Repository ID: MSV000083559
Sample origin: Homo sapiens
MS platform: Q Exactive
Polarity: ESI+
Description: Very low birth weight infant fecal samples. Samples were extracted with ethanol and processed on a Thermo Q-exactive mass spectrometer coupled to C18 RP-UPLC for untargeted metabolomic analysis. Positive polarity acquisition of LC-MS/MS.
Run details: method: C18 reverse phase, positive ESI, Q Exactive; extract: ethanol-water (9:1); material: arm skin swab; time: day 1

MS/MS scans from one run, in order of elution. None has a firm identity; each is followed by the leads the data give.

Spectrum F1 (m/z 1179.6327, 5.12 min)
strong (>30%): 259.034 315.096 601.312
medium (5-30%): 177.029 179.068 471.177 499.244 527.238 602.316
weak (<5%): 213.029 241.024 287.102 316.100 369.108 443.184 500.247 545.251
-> Best ion formula, uncertain: C56H102NaO20P2+. This ion alone may not settle the call. Some main peaks are unassigned, so the spectrum may be mixed.

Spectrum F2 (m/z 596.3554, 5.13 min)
strong (>30%): 180.990 [C4H6O6P+] 235.000 [C7H8O7P+] 262.995 [C8H8O8P+]
medium (5-30%): 57.070 [C4H9+] 89.060 [C4H9O2+] 152.995 [C3H6O5P+] 162.979 [C4H4O5P+] 216.989 [C7H6O6P+] 219.005 [C7H8O6P+] 237.052 [C8H14O6P+] 244.984 [C8H6O7P+] 263.998 293.114 [C12H22O6P+] 319.057 [C12H16O8P+] 375.120 393.131 449.193
weak (<5%): 55.018 [C3H3O+] 71.086 81.070 95.086 99.008 101.023 134.984 145.005 181.993 191.011 [C6H8O5P+] 199.000 236.004 275.068 291.063 349.177 447.347 450.197 505.256 523.270
-> Ion C28H55NO10P+, likely [M+NH4]+ of C28H51O10P; structure open. Estimated probability 0.79.
Chance of each structure for C28H51O10P [M+NH4]+: 0.16 CCCCOC(=O)CC(C(=O)OCCCC)P(=O)(OCCCC)C(CC(=O)OCCCC)C(=O)OCCCC (in silico); 0.84 none of these

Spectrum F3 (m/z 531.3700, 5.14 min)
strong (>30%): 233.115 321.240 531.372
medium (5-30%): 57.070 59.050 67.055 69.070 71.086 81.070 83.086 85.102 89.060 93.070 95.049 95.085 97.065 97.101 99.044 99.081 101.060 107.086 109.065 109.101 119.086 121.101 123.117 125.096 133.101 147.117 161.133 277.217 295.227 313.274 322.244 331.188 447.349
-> Low-mass fragments fit 161.133 C12H17+, 147.117 C11H15+, 133.101 C10H13+, 123.117 C9H15+, 119.086 C9H11+, 109.101 C8H13+, 107.086 C8H11+, 97.101 C7H13+, 95.085 C7H11+, 93.070 C7H9+, 89.060 C4H9O2+, 85.102 C6H13+, 83.086 C6H11+, 81.070 C6H9+, 71.086 C5H11+, 69.070 C5H9+, 67.055 C5H7+, 59.050 C3H7O+, 57.070 C4H9+.

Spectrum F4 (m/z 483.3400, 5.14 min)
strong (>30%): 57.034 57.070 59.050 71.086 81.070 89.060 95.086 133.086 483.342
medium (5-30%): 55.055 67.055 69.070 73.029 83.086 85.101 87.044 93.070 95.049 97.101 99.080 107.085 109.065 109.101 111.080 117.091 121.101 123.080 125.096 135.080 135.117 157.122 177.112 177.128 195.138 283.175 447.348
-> Low-mass fragments fit 135.117 C10H15+, 109.101 C8H13+, 107.085 C8H11+, 97.101 C7H13+, 95.086 C7H11+, 93.070 C7H9+, 89.060 C4H9O2+, 87.044 C4H7O2+, 85.101 C6H13+, 83.086 C6H11+, 81.070 C6H9+, 73.029 C3H5O2+, 71.086 C5H11+, 69.070 C5H9+, 67.055 C5H7+, 59.050 C3H7O+, 57.070 C4H9+, 57.034 C3H5O+, 55.055 C4H7+. Possible markers: 89.060 (polyethylene glycol unit).

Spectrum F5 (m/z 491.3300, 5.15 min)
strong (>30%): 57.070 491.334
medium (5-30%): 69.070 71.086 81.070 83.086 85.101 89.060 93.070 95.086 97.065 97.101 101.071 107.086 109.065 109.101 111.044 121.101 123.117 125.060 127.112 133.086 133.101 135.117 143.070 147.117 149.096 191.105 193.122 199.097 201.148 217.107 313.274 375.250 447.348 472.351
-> Low-mass fragments fit 147.117 C11H15+, 135.117 C10H15+, 133.101 C10H13+, 123.117 C9H15+, 109.101 C8H13+, 107.086 C8H11+, 101.071 C4H9N2O+, 97.101 C7H13+, 95.086 C7H11+, 93.070 C7H9+, 89.060 C4H9O2+, 85.101 C6H13+, 83.086 C6H11+, 81.070 C6H9+, 71.086 C5H11+, 69.070 C5H9+, 57.070 C4H9+. Possible markers: 89.060 (polyethylene glycol unit).

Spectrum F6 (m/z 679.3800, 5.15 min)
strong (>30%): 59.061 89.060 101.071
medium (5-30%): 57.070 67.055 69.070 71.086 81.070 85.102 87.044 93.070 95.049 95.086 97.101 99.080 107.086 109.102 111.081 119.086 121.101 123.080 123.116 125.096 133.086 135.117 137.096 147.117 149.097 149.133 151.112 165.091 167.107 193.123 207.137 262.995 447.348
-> Low-mass fragments fit 149.133 C11H17+, 149.097 C10H13O+, 147.117 C11H15+, 135.117 C10H15+, 123.116 C9H15+, 119.086 C9H11+, 109.102 C8H13+, 107.086 C8H11+, 101.071 C4H9N2O+, 97.101 C7H13+, 95.086 C7H11+, 93.070 C7H9+, 89.060 C4H9O2+, 87.044 C4H7O2+, 85.102 C6H13+, 81.070 C6H9+, 71.086 C5H11+, 69.070 C5H9+, 67.055 C5H7+, 59.061 C2H7N2+, 57.070 C4H9+. Possible markers: 89.060 (polyethylene glycol unit).

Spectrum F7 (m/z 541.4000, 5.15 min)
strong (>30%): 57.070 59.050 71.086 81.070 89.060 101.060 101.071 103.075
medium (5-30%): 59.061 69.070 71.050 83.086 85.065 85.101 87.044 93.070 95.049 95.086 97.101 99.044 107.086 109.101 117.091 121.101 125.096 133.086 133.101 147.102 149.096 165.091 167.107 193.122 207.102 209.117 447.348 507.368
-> Low-mass fragments fit 133.101 C10H13+, 109.101 C8H13+, 107.086 C8H11+, 101.071 C4H9N2O+, 97.101 C7H13+, 95.086 C7H11+, 93.070 C7H9+, 89.060 C4H9O2+, 87.044 C4H7O2+, 85.101 C6H13+, 83.086 C6H11+, 81.070 C6H9+, 71.086 C5H11+, 69.070 C5H9+, 59.061 C2H7N2+, 59.050 C3H7O+, 57.070 C4H9+. Possible markers: 89.060 (polyethylene glycol unit).

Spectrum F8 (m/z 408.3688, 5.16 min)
strong (>30%): 57.070 [C4H9+] 71.086 [C5H11+] 89.060 133.086 195.123 [C8H19O5+]
medium (5-30%): 59.050 [C3H7O+] 85.101 [C6H13+] 103.075 [C5H11O2+] 107.070 [C4H11O3+] 142.939 177.113 209.138 [C9H21O5+ (C13H29N lost)] 367.189 391.342 [C22H47O5+ (NH3 lost)] 392.346
weak (<5%): 69.070 [C5H9+] 73.065 81.070 [C6H9+] 83.086 [C6H11+] 90.063 93.070 95.086 [C7H11+] 97.101 [C7H13+] 109.101 111.117 134.089 147.102 151.097 [C6H15O4+] 196.127
-> Tentatively 2-[2-[2-(2-tetradecoxyethoxy)ethoxy]ethoxy]ethanol, CCCCCCCCCCCCCCOCCOCCOCCOCCO or a related isomer (C22H46O5, [M+NH4]+). Likely class: Organooxygen compounds. Estimated probability 0.68.
Chance of each structure for C22H46O5 [M+NH4]+: 0.68 2-[2-[2-(2-tetradecoxyethoxy)ethoxy]ethoxy]ethanol, CCCCCCCCCCCCCCOCCOCCOCCOCCO; 0.32 none of these

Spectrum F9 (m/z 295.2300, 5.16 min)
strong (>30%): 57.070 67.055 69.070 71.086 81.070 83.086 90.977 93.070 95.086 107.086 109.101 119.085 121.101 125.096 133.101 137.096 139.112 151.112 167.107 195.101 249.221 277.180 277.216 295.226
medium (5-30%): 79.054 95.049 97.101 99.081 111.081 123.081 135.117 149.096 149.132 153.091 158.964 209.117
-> Low-mass fragments fit 95.086 C7H11+, 93.070 C7H9+, 83.086 C6H11+, 81.070 C6H9+, 79.054 C6H7+, 71.086 C5H11+, 69.070 C5H9+, 67.055 C5H7+, 57.070 C4H9+.

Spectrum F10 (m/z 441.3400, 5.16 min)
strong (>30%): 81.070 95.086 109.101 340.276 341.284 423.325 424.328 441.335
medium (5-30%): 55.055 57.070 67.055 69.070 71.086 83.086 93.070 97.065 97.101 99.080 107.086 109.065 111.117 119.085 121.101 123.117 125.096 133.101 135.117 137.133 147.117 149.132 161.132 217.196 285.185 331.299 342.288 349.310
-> Low-mass fragments fit 161.132 C12H17+, 149.132 C11H17+, 147.117 C11H15+, 137.133 C10H17+, 135.117 C10H15+, 133.101 C10H13+, 123.117 C9H15+, 119.085 C9H11+, 111.117 C8H15+, 109.101 C8H13+, 107.086 C8H11+, 97.101 C7H13+, 95.086 C7H11+, 93.070 C7H9+, 83.086 C6H11+, 81.070 C6H9+, 71.086 C5H11+, 69.070 C5H9+, 67.055 C5H7+, 57.070 C4H9+, 55.055 C4H7+.

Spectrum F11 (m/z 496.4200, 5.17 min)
strong (>30%): 57.070 [C4H9+] 59.050 [C3H7O+] 71.086 [C5H11+] 81.070 [C6H9+] 85.101 [C6H13+] 89.060 95.086 [C7H11+] 103.075 [C5H11O2+] 133.086 147.102 [C7H15O3+]
medium (5-30%): 67.055 [C5H7+] 69.070 [C5H9+] 83.086 [C6H11+] 87.044 [C4H7O2+] 93.070 [C7H9+] 95.049 [C6H7O+] 97.065 [C6H9O+] 97.101 [C7H13+] 107.085 [C8H11+] 109.065 [C7H9O+] 109.101 [C8H13+] 111.080 [C7H11O+] 111.117 [C8H15+] 121.101 123.081 123.117 [C9H15+] 125.096 135.117 [C10H15+] 139.075 [C8H11O2+] 139.112 [C9H15O+] 153.091 [C9H13O2+] 177.091 [C11H13O2+] 297.189 [C13H29O7+ (C13H29N lost)] 443.351 447.348 496.422 [C26H58NO7+ (precursor)]
-> Best ion formula, uncertain: C26H58NO7+. Estimated probability 0.52.
Chance of each structure for C26H54O7 [M+NH4]+: 0.22 CCCCCCCCCCCCCOCCOCCOCCOCCOCCOCCOC; 0.04 3,6,9,12,15,18-Hexaoxadotriacontan-1-ol, CCCCCCCCCCCCCCOCCOCCOCCOCCOCCOCCO; 0.74 none of these

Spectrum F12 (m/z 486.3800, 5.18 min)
strong (>30%): 57.070 [C4H9+] 69.070 [C5H9+] 71.086 [C5H11+] 81.070 [C6H9+] 83.086 [C6H11+] 93.070 [C7H9+] 95.086 [C7H11+] 97.101 [C7H13+] 107.086 [C8H11+] 109.101 [C8H13+] 111.081 [C7H11O+] 123.117 [C9H15+] 125.060 [C7H9O2+] 125.096 149.096 [C10H13O+] 153.091 [C9H13O2+] 177.091 [C11H13O2+] 195.102 [C11H15O3+] 213.112 [C11H17O4+] 291.268 [C20H35O+ (C7H17NO5 lost)] 309.279 [C20H37O2+ (C7H15NO4 lost)] 327.291 [C20H39O3+ (C7H13NO3 lost)] 423.325 441.336 451.343 [C27H47O5+ (H2O + NH3 lost)]
medium (5-30%): 55.055 [C4H7+] 57.034 [C3H5O+] 67.055 [C5H7+] 95.049 [C6H7O+] 97.065 [C6H9O+] 111.117 [C8H15+] 121.101 135.081 [C9H11O+] 135.117 [C10H15+] 137.132 [C10H17+] 447.345
-> Best ion formula, uncertain: C27H52NO6+. Estimated probability 0.59.

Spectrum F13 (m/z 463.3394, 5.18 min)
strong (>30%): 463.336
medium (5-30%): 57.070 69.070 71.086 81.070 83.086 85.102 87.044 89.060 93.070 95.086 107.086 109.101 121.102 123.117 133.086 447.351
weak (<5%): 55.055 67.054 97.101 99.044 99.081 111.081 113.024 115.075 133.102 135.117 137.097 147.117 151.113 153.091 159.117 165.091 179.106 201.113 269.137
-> Low-mass fragments fit 159.117 C12H15+, 151.113 C10H15O+, 147.117 C11H15+, 137.097 C9H13O+, 135.117 C10H15+, 133.102 C10H13+, 123.117 C9H15+, 113.024 C5H5O3+, 111.081 C7H11O+, 109.101 C8H13+, 107.086 C8H11+, 97.101 C7H13+, 95.086 C7H11+, 93.070 C7H9+, 89.060 C4H9O2+, 87.044 C4H7O2+, 85.102 C6H13+, 83.086 C6H11+, 81.070 C6H9+, 71.086 C5H11+, 69.070 C5H9+, 67.054 C5H7+, 57.070 C4H9+, 55.055 C4H7+. Possible markers: 89.060 (polyethylene glycol unit).

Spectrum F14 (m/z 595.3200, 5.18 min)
strong (>30%): 57.070 [C4H9+] 89.023 [C3H5O3+] 99.008 [C4H3O3+] 180.990 [C4H6O6P+]
medium (5-30%): 71.013 [C3H3O2+] 98.984 [H4O4P+] 117.018 [C4H5O4+] 152.995 [C3H6O5P+] 155.070 [C8H11O3+] 162.979 [C4H4O5P+] 173.081 [C8H13O4+] 237.052 [C8H14O6P+] 253.047 [C8H14O7P+] 353.063 [C12H18O10P+] 409.126 [C16H26O10P+ (C12H26O lost)] 447.348
weak (<5%): 71.086 81.070 89.060 [C4H9O2+] 93.070 95.085 100.011 101.023 121.101 133.086 134.984 139.112 145.086 [C7H13O3+] 181.993 196.985 199.000 283.263 293.114 311.125 465.188 497.382
-> Best ion formula, uncertain: C28H52O11P+. Estimated probability 0.65.

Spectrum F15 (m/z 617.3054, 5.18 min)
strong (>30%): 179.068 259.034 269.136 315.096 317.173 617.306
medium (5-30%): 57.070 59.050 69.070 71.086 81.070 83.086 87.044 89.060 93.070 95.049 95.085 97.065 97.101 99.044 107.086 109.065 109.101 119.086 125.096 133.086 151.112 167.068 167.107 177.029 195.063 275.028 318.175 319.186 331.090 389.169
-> Low-mass fragments fit 119.086 C9H11+, 109.101 C8H13+, 107.086 C8H11+, 97.101 C7H13+, 95.085 C7H11+, 93.070 C7H9+, 89.060 C4H9O2+, 87.044 C4H7O2+, 83.086 C6H11+, 81.070 C6H9+, 71.086 C5H11+, 69.070 C5H9+, 59.050 C3H7O+, 57.070 C4H9+. Possible markers: 89.060 (polyethylene glycol unit).

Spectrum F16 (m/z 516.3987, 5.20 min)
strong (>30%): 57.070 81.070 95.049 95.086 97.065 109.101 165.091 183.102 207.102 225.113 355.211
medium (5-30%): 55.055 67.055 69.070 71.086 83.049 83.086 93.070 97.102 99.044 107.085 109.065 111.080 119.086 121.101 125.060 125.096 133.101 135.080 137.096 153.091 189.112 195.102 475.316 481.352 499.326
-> Low-mass fragments fit 133.101 C10H13+, 119.086 C9H11+, 109.101 C8H13+, 107.085 C8H11+, 97.102 C7H13+, 95.086 C7H11+, 93.070 C7H9+, 83.086 C6H11+, 81.070 C6H9+, 71.086 C5H11+, 69.070 C5H9+, 67.055 C5H7+, 57.070 C4H9+, 55.055 C4H7+.
